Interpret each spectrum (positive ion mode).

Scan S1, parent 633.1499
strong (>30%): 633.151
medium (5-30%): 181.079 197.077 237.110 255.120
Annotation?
Reads as siloxane background ion. This scan alone may not settle the call. Retention time: 8.8 min.

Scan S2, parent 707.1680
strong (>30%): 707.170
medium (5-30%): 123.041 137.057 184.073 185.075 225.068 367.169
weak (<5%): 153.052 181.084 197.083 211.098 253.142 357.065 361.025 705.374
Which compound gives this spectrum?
Reads as siloxane background ion. This scan alone may not settle the call. Retention time: 9.3 min.

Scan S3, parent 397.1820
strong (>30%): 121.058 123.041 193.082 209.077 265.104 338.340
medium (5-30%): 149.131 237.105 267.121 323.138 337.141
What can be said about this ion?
C18H30NaO8+; most likely C18H30O8 as [M+Na]+. No structure assigned. This scan alone may not settle the call. Retention time: 9.9 min.
Peaks: 149.131 C11H17+; 193.082 C9H14NaO3+; 265.104 C12H18NaO5+

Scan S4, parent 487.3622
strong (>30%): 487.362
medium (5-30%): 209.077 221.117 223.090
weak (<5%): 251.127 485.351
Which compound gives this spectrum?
Tentative composition C27H51O7+. Retention time: 10.6 min.

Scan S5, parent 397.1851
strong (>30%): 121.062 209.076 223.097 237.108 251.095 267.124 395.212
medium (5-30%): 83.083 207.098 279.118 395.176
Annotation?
Tentative composition C18H30NaO8+. This scan alone may not settle the call. Retention time: 10.7 min.
Peaks: 121.062 C6H10NaO+; 207.098 C10H16NaO3+; 223.097 C12H15O4+; 237.108 C11H18NaO4+; 267.124 C14H19O5+; 279.118 C13H20NaO5+

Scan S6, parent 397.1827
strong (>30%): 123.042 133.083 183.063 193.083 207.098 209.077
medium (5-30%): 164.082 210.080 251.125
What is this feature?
C18H30NaO8+; most likely C18H30O8 as [M+Na]+. No structure assigned. This scan alone may not settle the call. Retention time: 10.8 min.
Peaks: 193.083 C9H14NaO3+; 207.098 C10H16NaO3+; 251.125 C12H20NaO4+

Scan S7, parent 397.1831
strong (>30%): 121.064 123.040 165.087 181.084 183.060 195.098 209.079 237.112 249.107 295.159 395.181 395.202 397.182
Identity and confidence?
C18H30NaO8+; most likely C18H30O8 as [M+Na]+. No structure assigned. This scan alone may not settle the call. Retention time: 10.9 min.
Peaks: 121.064 C8H9O+; 165.087 C8H14NaO2+; 195.098 C9H16NaO3+; 237.112 C13H17O4+; 249.107 C12H18NaO4+; 397.182 precursor

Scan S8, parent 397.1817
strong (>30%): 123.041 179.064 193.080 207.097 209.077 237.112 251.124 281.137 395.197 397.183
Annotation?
Tentative composition C20H29O8+. This scan alone may not settle the call. Some main peaks are unassigned, so the spectrum may be mixed. Retention time: 11.4 min.

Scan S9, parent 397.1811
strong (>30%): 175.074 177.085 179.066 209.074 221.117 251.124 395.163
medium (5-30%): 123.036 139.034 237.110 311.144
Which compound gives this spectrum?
Tentative composition C18H30NaO8+. This scan alone may not settle the call. Some main peaks are unassigned, so the spectrum may be mixed. Retention time: 11.7 min.

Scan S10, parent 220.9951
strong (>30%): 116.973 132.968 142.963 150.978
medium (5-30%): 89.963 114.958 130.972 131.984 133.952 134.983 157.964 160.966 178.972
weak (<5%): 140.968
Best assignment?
Reads as inorganic or metal-containing ion. Retention time: 12.3 min.

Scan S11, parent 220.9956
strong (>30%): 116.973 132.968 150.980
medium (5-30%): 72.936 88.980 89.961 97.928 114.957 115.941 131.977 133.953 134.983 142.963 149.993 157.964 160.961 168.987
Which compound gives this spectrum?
Reads as inorganic or metal-containing ion. Retention time: 12.3 min.

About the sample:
MS platform: maXis
Sample: run type: blank
Data set: Urine Storage Study 5.16.22
Tags: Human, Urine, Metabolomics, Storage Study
